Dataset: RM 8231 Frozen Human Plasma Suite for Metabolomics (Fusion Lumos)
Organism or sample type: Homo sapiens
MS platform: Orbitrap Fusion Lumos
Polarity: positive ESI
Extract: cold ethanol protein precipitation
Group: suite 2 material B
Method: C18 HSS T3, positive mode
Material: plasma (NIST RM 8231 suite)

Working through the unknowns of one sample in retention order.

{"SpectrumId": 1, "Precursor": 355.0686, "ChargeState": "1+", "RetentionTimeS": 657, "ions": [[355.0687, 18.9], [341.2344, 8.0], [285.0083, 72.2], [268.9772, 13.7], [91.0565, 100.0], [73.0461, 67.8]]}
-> Likely siloxane background ion.

{"SpectrumId": 2, "Precursor": 114.0907, "RetentionTimeS": 658, "ions": [[114.0904, 100.0, "C6H12NO+ precursor"], [96.0800, 7.4, "C6H10N+ (loss of H2O)"], [86.0705, 16.7], [86.0593, 10.5, "C4H8NO+ (loss of C2H4)"], [84.0801, 14.3, "C5H10N+ (loss of CH2O)"], [79.0534, 7.0, "C6H7+ (loss of H2O + NH3)"], [72.0438, 10.3, "C3H6NO+ (loss of C3H6)"], [71.0485, 7.4, "C4H7O+ (loss of C2H5N)"], [71.0315, 6.3], [70.0645, 16.3, "C4H8N+ (loss of C2H4O)"], [69.0693, 9.2, "C5H9+ (loss of CH3NO)"], [68.0489, 37.6, "C4H6N+ (loss of C2H6O)"], [55.0538, 7.4, "C4H7+ (loss of C2H5NO)"], [55.0174, 8.7, "C3H3O+ (loss of C3H9N)"]]}
-> C6H12NO+; most likely C6H11NO as [M+H]+. No structure assigned.
Candidates for C6H11NO [M+H]+, with the chance of each: Caprolactam, OC1=NCCCCC1 0.33; 2-imino-4-methylpentanal, CC(C)CC(=N)C=O 0.05; 2-iminohexanal, CCCCC(=N)C=O 0.05; not listed 0.57

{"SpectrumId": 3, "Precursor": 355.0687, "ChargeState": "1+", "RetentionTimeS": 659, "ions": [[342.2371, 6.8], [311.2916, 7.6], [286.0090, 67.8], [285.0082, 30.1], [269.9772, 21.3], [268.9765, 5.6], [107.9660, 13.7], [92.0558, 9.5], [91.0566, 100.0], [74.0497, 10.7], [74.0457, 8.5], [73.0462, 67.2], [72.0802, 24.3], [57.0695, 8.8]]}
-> Likely metal adduct ion. This scan alone may not settle the call.

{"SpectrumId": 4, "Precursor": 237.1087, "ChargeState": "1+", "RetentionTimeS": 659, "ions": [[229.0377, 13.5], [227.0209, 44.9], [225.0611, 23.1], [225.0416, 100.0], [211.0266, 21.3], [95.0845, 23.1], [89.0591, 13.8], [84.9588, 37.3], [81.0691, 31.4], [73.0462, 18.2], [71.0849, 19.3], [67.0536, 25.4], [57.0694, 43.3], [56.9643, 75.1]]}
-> Likely siloxane background ion. This scan alone may not settle the call.

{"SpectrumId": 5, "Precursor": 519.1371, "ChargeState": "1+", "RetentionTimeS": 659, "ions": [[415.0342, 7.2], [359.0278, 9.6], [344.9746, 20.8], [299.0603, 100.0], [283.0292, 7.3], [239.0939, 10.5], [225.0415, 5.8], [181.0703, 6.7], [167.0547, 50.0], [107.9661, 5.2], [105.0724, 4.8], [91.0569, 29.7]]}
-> Likely siloxane background ion.

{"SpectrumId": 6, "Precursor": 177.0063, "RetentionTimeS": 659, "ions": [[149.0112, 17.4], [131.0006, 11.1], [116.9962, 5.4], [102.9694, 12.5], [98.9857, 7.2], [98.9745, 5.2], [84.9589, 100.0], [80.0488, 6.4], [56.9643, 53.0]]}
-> Reads as calcium adduct ion (CaC4H9O5+).

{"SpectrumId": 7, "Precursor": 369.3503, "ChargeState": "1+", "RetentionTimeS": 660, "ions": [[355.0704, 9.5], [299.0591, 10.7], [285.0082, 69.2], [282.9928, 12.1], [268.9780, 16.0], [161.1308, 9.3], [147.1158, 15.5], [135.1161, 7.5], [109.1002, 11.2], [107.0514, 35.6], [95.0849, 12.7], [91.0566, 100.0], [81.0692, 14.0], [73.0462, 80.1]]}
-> Ion formula C27H45+; adduct and structure open. This scan alone may not settle the call. Much of the strong signal is not assigned to this ion.

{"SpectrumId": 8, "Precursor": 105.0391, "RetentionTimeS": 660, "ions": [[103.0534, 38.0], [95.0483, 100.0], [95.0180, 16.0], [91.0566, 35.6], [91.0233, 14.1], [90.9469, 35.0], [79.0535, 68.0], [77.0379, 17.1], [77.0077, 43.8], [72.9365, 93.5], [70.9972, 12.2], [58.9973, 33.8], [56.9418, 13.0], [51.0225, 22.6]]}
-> Precursor loses C2H4 to 77.0077, C2H6O to 58.9973.

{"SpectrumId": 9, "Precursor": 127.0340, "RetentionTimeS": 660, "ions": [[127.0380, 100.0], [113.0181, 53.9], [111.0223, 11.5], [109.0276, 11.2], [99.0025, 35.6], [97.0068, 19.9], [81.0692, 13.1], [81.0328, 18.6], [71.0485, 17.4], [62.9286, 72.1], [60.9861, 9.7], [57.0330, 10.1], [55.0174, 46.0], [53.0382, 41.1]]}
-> Precursor loses C2H4 to 99.0025. Fragments with one fitting formula: 71.0485 C4H7O+, 53.0382 C4H5+.

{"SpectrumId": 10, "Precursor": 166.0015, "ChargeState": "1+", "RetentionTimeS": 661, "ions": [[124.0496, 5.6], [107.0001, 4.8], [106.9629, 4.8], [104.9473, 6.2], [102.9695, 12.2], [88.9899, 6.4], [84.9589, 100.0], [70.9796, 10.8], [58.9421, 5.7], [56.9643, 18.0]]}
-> Likely inorganic or metal-containing ion.

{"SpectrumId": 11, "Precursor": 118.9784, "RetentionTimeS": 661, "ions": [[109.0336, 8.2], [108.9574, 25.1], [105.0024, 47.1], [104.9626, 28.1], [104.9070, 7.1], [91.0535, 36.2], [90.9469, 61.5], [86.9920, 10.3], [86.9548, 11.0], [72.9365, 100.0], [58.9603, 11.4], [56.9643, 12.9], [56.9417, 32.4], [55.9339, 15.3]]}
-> Likely inorganic or metal-containing ion.

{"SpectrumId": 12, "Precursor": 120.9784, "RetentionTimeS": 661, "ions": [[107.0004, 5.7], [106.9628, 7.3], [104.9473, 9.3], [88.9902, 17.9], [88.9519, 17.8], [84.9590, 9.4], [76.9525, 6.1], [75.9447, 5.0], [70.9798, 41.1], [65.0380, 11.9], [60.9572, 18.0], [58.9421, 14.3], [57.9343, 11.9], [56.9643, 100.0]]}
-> Likely inorganic or metal-containing ion. This scan alone may not settle the call.

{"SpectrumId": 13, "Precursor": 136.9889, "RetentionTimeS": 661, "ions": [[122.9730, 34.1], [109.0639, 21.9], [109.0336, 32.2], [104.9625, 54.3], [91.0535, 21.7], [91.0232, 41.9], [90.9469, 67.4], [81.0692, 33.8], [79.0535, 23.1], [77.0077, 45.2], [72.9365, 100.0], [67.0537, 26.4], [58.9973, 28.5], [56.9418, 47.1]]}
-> Reads as iron adduct ion (FeC2H9O3+).

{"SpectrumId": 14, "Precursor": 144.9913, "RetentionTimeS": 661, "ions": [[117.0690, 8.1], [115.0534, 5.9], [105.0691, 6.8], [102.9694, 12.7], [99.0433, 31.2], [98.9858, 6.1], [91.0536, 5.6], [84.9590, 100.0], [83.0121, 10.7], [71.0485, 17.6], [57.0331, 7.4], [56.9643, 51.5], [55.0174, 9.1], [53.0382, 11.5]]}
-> Fragments with one fitting formula: 83.0121 C4H3O2+.

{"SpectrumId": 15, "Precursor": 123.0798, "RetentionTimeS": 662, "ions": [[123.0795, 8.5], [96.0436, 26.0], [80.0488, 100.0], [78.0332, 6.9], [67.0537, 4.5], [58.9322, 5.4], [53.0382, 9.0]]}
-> Ion formula probably C8H11O+. This ion alone may not settle the call. Much of the strong signal is not assigned to this ion.

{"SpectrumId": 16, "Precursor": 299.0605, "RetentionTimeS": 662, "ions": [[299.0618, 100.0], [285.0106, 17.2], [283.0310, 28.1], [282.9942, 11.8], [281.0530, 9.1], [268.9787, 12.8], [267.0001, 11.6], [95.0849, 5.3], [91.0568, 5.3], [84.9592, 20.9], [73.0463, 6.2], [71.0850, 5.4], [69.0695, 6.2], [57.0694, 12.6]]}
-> Fragments with one fitting formula: 95.0849 C7H11+, 71.0850 C5H11+, 69.0695 C5H9+, 57.0694 C4H9+.

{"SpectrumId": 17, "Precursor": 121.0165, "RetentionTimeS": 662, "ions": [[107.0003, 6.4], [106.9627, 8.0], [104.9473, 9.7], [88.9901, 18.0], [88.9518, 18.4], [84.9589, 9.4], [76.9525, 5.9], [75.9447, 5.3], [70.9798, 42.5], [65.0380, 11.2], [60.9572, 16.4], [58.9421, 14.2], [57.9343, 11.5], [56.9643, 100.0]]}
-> Reads as calcium adduct ion (CaC2H9O3+).

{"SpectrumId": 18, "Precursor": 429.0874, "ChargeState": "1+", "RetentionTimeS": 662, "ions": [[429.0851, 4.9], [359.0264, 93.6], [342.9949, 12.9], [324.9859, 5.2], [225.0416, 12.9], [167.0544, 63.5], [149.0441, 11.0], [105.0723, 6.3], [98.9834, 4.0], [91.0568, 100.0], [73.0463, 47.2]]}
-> Likely siloxane background ion.

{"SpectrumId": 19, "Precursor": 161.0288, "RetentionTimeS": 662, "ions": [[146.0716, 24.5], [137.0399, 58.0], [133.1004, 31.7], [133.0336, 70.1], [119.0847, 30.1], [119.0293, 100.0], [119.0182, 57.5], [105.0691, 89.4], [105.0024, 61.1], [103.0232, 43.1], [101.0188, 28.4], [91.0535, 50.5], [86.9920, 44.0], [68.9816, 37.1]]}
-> Precursor loses CO to 133.0336, C2H2O to 119.0182.

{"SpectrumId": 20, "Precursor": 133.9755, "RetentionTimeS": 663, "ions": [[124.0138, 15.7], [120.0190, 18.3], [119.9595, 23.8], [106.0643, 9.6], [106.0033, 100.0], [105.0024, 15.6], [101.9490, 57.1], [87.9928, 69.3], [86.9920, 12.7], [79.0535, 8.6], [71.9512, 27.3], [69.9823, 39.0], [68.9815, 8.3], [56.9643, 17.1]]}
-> Precursor loses CH4O to 101.9490.

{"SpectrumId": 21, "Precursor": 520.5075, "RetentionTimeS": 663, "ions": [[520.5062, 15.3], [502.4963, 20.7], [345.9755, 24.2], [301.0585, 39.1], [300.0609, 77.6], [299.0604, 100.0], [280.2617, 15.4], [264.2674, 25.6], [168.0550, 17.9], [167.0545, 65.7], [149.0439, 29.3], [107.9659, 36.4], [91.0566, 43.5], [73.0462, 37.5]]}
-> Precursor loses H2O to 502.4963.

{"SpectrumId": 22, "Precursor": 286.2003, "RetentionTimeS": 663, "ions": [[286.1996, 17.3, "C15H28NO4+ precursor"], [275.9080, 5.8], [269.9773, 11.0], [257.8988, 6.5], [227.1276, 9.4], [166.0069, 7.0], [97.1005, 5.2, "C7H13+"], [85.0277, 100.0, "C4H5O2+"], [84.9589, 27.9], [71.0641, 5.2], [69.0693, 4.4, "C5H9+"], [67.0534, 4.8, "C5H7+"], [60.0802, 9.2, "C3H10N+"], [57.0692, 7.1, "C4H9+"]]}
-> Ion formula C15H28NO4+; adduct and structure open. Likely class: Fatty Acyls. This scan alone may not settle the call.

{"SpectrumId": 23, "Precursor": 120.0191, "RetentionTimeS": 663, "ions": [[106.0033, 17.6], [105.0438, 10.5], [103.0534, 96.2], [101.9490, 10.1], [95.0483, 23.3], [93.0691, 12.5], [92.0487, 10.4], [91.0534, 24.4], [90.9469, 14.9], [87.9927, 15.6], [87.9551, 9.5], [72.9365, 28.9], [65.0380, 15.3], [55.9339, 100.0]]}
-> Precursor loses CH4O to 87.9927. Fragments with one fitting formula: 65.0380 C5H5+.

{"SpectrumId": 24, "Precursor": 313.2726, "ChargeState": "1+", "RetentionTimeS": 663, "ions": [[313.2722, 43.4, "C19H37O3+ precursor"], [299.0602, 80.3], [283.0291, 29.2], [109.1001, 14.6, "C8H13+"], [95.0846, 28.5, "C7H11+"], [85.1003, 28.6, "C6H13+"], [84.9588, 34.3], [83.0846, 15.9, "C6H11+"], [81.0690, 17.7, "C6H9+"], [71.0848, 62.4, "C5H11+"], [69.0691, 15.8, "C5H9+"], [67.0536, 13.2, "C5H7+"], [57.0693, 100.0, "C4H9+"], [57.0329, 31.8, "C3H5O+"]]}
-> A weak lead: MG 16:0, C19H38O4, [M+H-H2O]+.

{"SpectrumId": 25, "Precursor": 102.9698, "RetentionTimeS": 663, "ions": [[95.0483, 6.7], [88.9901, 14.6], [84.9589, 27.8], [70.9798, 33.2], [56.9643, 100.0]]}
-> Reads as calcium adduct ion (CaCH3O3+).

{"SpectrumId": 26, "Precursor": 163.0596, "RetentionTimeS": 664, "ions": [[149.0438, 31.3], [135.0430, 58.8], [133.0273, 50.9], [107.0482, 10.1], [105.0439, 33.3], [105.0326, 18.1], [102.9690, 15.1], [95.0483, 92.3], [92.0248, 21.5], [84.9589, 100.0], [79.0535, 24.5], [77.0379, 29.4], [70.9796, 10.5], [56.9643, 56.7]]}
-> Ion formula probably C6H11O5+.

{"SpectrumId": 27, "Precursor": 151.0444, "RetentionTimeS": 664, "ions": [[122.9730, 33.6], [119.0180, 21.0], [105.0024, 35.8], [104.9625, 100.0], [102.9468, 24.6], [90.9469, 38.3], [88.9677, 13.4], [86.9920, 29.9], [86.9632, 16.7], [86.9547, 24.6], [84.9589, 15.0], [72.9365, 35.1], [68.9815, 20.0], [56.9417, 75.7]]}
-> Precursor loses CH4O to 119.0180, C2H6O to 105.0024.

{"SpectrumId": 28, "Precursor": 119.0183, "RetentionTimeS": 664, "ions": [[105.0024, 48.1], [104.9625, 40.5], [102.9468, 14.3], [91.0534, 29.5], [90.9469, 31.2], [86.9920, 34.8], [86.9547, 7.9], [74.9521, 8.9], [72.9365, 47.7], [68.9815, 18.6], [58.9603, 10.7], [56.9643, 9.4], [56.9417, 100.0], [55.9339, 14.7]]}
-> Likely inorganic or metal-containing ion.

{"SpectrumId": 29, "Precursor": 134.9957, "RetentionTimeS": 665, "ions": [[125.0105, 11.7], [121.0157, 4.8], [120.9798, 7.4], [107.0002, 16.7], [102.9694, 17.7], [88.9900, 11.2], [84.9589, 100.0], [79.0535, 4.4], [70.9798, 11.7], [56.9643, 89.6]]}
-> Reads as calcium adduct ion (CaC2H7O4+).
